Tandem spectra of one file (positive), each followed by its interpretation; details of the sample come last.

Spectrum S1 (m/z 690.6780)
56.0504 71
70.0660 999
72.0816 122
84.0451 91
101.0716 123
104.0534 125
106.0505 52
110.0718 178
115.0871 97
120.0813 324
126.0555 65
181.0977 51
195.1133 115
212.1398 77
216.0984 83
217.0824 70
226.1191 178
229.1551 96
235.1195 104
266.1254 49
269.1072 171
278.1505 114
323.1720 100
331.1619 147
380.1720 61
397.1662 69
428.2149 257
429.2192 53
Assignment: Low-mass fragments fit 126.0555 C6H8NO2+, 120.0813 C8H10N+, 115.0871 C5H11N2O+, 110.0718 C5H8N3+, 106.0505 C3H8NO3+, 101.0716 C4H9N2O+, 84.0451 C4H6NO+. It comes off at 597 s.

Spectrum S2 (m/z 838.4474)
70.0660 999 C4H8N+
72.0816 46 C4H10N+
120.0814 64 C8H10N+
155.0817 524 C7H11N2O2+
169.1337 57 C9H17N2O+
183.1497 562 C10H19N2O+
215.1392 168 C10H19N2O3+
217.1341 143 C13H17N2O+
226.1193 57 C10H16N3O3+
230.1138 380 C9H16N3O4+
240.1709 155 C12H22N3O2+
244.1298 54 C10H18N3O4+
245.1291 196 C14H17N2O2+
252.1349 258 C12H18N3O3+
284.1241 50
337.2242 583
365.2186 318
428.2153 43 C18H30N5O7+
437.2028 44 C32H25N2+
440.2509 69
594.3264 478 C27H44N7O8+
609.3399 171
824.1105 40
838.4428 135 C41H60N9O10+ (precursor)
Assignment: Tentatively CCC(C)C(NC(=O)C1CCCN1C(=O)CNC(=O)C1CCCN1C(=O)C(Cc1ccccc1)NC(=O)C1CCCN1)C(=O)N1CCCC1C(=O)NC(CC(N)=O)C(=O)O or a related isomer (C41H59N9O10, [M+H]+). Estimated probability 0.50. It comes off at 603 s.
Ranked candidates for C41H59N9O10 [M+H]+: 0.42 CCC(C)C(NC(=O)C1CCCN1C(=O)CNC(=O)C1CCCN1C(=O)C(Cc1ccccc1)NC(=O)C1CCCN1)C(=O)N1CCCC1C(=O)NC(CC(N)=O)C(=O)O; 0.03 CC(C)CC(NC(=O)C1CCCN1C(=O)CNC(=O)C1CCCN1C(=O)C(Cc1ccccc1)NC(=O)C1CCCN1)C(=O)N1CCCC1C(=O)NC(CC(N)=O)C(=O)O (in silico); 0.55 not listed

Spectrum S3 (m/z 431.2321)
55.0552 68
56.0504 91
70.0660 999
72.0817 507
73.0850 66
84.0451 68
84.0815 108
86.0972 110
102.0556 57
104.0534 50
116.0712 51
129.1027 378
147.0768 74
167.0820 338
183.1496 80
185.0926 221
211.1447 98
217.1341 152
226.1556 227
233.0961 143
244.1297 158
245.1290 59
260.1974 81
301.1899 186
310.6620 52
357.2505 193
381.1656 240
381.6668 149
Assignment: Low-mass fragments fit 167.0820 C8H11N2O2+, 147.0768 C5H11N2O3+, 129.1027 C6H13N2O+, 116.0712 C5H10NO2+, 102.0556 C4H8NO2+, 86.0972 C5H12N+, 84.0815 C5H10N+, 84.0451 C4H6NO+. It comes off at 606 s.

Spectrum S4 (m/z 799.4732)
70.0660 746 C4H8N+
72.0817 144 C4H10N+
86.0972 157 C5H12N+
120.0812 214 C8H10N+
130.0505 41 C5H8NO3+
147.0769 206 C5H11N2O3+
169.1339 228 C9H17N2O+
197.1288 90 C10H17N2O2+
211.1447 90 C11H19N2O2+
219.1499 215 C13H19N2O+
226.1193 49 C10H16N3O3+
244.1298 999 C10H18N3O4+
245.1292 50 C14H17N2O2+
247.1448 214 C14H19N2O2+
391.1979 95
440.2501 163
457.2840 42
556.3475 99 C25H46N7O7+
Assignment: Best ion formula, uncertain: C40H63N8O9+. Estimated probability 0.70. It comes off at 611 s.

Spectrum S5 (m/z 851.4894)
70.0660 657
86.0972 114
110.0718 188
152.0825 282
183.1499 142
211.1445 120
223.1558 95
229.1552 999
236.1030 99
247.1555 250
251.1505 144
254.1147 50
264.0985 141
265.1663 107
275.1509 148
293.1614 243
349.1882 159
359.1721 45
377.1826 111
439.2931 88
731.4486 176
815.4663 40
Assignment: Low-mass fragments fit 152.0825 C7H10N3O+, 110.0718 C5H8N3+, 86.0972 C5H12N+. It comes off at 613 s.

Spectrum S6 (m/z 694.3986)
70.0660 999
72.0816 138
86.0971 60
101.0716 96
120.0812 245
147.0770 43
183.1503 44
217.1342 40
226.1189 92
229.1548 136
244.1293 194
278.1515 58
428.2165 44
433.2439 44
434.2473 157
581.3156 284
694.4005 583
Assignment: Best ion formula, uncertain: C35H54N6NaO7+. What was isolated is the M+1 isotope of that ion. Estimated probability 0.71. It comes off at 617 s.

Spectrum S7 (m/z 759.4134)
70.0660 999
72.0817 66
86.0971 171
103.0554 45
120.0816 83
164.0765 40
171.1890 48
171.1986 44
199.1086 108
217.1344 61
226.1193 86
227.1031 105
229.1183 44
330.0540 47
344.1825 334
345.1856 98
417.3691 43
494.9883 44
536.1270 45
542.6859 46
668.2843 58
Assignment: Best ion formula, uncertain: C37H56N7O10+. What was isolated is the M+1 isotope of that ion. Estimated probability 0.61. It comes off at 619 s.

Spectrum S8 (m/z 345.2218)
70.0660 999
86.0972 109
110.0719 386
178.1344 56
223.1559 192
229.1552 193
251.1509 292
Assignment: Low-mass fragments fit 110.0719 C5H8N3+, 86.0972 C5H12N+. It comes off at 623 s.

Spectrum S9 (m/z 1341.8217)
120.0813 71 C8H10N+
126.0554 44 C6H8NO2+
217.1342 137 C13H17N2O+
245.1289 96 C14H17N2O2+
279.1712 65 C15H23N2O3+
360.1919 50
376.2243 105 C20H30N3O4+
473.2768 999
671.4134 72
Assignment: Best ion formula, uncertain: C70H109N12O14+. Estimated probability 0.85. It comes off at 625 s.
Ranked candidates for C35H54N6O7 [2M+H]+: 0.30 CC(C)CC(NC(=O)C(Cc1ccccc1)NC(=O)C1CCCN1C(=O)C1CCCN1C(=O)C(NC(=O)C(N)C(C)C)C(C)C)C(=O)O; 0.08 CCC(C)C(NC(=O)C(Cc1ccccc1)NC(=O)C1CCCN1C(=O)C1CCCN1C(=O)C(NC(=O)C(N)C(C)C)C(C)C)C(=O)O (in silico); 0.62 not listed

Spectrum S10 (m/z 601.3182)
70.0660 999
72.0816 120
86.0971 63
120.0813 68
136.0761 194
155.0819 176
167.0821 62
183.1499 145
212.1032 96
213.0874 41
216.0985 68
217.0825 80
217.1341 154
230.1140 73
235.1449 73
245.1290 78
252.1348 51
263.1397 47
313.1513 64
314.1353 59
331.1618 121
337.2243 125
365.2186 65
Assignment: Low-mass fragments fit 167.0821 C8H11N2O2+, 155.0819 C7H11N2O2+, 136.0761 C8H10NO+, 120.0813 C8H10N+, 86.0971 C5H12N+. It comes off at 631 s.

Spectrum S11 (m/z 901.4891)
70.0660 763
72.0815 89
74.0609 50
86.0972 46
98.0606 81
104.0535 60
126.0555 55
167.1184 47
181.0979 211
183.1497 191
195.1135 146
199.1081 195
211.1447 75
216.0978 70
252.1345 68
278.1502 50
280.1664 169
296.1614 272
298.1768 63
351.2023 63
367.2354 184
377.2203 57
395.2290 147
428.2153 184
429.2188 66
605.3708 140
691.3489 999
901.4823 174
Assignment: Low-mass fragments fit 126.0555 C6H8NO2+, 98.0606 C5H8NO+, 72.0815 C4H10N+. It comes off at 632 s.

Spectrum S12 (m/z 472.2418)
56.0504 124 C3H6N+
70.0660 999 C4H8N+
71.0694 84
72.0817 270 C4H10N+
74.0609 371 C3H8NO+
84.0451 204 C4H6NO+
86.0971 128 C5H12N+
102.0556 64 C4H8NO2+
116.0713 56 C5H10NO2+
120.0815 192 C8H10N+
129.0664 67 C5H9N2O2+
171.0768 89 C7H11N2O3+
189.0877 70 C7H13N2O4+
208.1086 70 C10H14N3O2+
209.0927 43 C10H13N2O3+
212.1039 51 C9H14N3O3+
217.0826 121 C8H13N2O5+
229.1194 71 C10H17N2O4+
229.1554 131 C11H21N2O3+
230.1589 44
358.1617 147 C15H24N3O7+ (C5H10N2O lost)
413.6785 48
422.6822 193
423.1842 52
454.2309 75 C20H32N5O7+ (H2O lost)
Assignment: Best ion formula, uncertain: C20H34N5O8+. Estimated probability 0.59. It comes off at 643 s.

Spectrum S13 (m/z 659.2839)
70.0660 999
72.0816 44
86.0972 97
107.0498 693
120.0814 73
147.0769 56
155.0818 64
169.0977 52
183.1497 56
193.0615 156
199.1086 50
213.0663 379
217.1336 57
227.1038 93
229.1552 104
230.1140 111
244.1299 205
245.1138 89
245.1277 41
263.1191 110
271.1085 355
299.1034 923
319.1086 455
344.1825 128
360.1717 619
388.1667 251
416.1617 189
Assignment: Low-mass fragments fit 169.0977 C8H13N2O2+, 155.0818 C7H11N2O2+, 147.0769 C5H11N2O3+, 120.0814 C8H10N+, 107.0498 C7H7O+, 86.0972 C5H12N+. It comes off at 646 s.

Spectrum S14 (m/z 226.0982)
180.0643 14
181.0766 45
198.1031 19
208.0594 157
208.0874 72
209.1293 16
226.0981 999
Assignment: Likely formula C13H11N3O ([M+H]+, ion C13H12N3O+). It comes off at 658 s.

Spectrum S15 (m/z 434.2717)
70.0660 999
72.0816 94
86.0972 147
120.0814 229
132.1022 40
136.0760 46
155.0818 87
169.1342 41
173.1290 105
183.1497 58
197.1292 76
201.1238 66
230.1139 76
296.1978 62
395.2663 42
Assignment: Low-mass fragments fit 173.1290 C8H17N2O2+, 155.0818 C7H11N2O2+, 120.0814 C8H10N+, 86.0972 C5H12N+. It comes off at 668 s.

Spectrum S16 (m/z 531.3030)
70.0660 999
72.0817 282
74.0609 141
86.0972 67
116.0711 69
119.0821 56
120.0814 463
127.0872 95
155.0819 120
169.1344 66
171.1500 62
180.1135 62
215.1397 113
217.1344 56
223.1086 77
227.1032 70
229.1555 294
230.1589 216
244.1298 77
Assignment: Low-mass fragments fit 171.1500 C9H19N2O+, 169.1344 C9H17N2O+, 155.0819 C7H11N2O2+, 127.0872 C6H11N2O+, 120.0814 C8H10N+, 119.0821 C4H11N2O2+, 116.0711 C5H10NO2+, 86.0972 C5H12N+. It comes off at 669 s.

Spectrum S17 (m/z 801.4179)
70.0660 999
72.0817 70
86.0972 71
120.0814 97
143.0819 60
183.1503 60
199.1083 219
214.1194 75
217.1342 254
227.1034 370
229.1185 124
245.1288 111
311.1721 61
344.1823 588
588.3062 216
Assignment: Low-mass fragments fit 143.0819 C6H11N2O2+, 120.0814 C8H10N+, 86.0972 C5H12N+. It comes off at 675 s.

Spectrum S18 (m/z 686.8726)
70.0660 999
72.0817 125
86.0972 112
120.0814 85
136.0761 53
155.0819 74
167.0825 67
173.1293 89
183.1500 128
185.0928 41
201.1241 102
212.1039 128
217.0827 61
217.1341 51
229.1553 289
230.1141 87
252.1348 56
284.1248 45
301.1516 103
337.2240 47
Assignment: Low-mass fragments fit 173.1293 C8H17N2O2+, 167.0825 C8H11N2O2+, 155.0819 C7H11N2O2+, 136.0761 C8H10NO+, 120.0814 C8H10N+, 86.0972 C5H12N+. It comes off at 676 s.

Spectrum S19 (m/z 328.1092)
70.0660 44
282.1030 919 C19H12N3+ (CH2O2 lost)
300.1137 491 C19H14N3O+ (CO lost)
328.1086 999 C20H14N3O2+ (precursor)
Assignment: Likely formula C20H13N3O2 ([M+H]+, ion C20H14N3O2+). Estimated probability 0.88. It comes off at 676 s.
Ranked candidates for C20H13N3O2 [M+H]+: 0.48 1-(1H-indol-3-yl)-9H-pyrido[3,4-b]indole-3-carboxylic acid, O=C(O)c1cc2c([nH]c3ccccc32)c(-c2c[nH]c3ccccc23)n1; 0.13 1,3-bis(1H-indol-3-yl)pyrrole-2,5-dione, O=C1C=C(c2c[nH]c3ccccc23)C(=O)N1c1c[nH]c2ccccc12; 0.08 Bisindolylmaleimide, O=C1N=C(O)C(c2c[nH]c3ccccc23)=C1c1c[nH]c2ccccc12; 0.06 1-(1H-indol-5-yl)-9H-pyrido[3,4-b]indole-3-carboxylic acid, O=C(O)c1cc2c([nH]c3ccccc32)c(-c2ccc3[nH]ccc3c2)n1; 0.25 not listed

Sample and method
Source: Erwinia endophytica
MS platform: Q Exactive
Preparation in this study: Strains cultured, extracted and analyzed by LC-MS/MS on a Q Exactive.
Study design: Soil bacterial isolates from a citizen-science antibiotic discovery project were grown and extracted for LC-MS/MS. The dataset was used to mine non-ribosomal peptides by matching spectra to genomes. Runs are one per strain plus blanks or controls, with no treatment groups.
This injection: strain: BSTT30
Dataset: Tiny Earth JGI strains Batch 1
Accession: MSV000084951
